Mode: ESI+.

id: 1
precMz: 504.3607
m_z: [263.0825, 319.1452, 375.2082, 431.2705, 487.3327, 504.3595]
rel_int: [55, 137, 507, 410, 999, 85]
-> Ion formula probably C30H51NO3P+. This ion alone may not settle the call. RT = 5.0 min.
Peaks:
- 263.0825 C14H16O3P+
- 319.1452 C18H24O3P+ (C12H27N lost)
- 375.2082 C22H32O3P+ (C8H19N lost)
- 431.2705 C26H40O3P+ (C4H11N lost)
- 487.3327 C30H48O3P+ (NH3 lost)
- 504.3595 C30H51NO3P+ precursor

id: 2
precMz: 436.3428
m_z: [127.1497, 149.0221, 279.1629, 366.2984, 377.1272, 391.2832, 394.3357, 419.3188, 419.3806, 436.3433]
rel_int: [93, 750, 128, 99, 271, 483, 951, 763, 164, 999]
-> Ion formula probably C26H46NO4+. RT = 5.0 min

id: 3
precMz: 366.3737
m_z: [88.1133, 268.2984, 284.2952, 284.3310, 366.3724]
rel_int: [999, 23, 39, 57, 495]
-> Ion formula probably C24H48NO+. A better scan would help confirm this. RT = 5.0 min

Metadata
Source: Mus musculus
Strain: C57BL/6
Treatment: control diet
Time: 24 weeks of age
Material: dorsal root ganglia
Project: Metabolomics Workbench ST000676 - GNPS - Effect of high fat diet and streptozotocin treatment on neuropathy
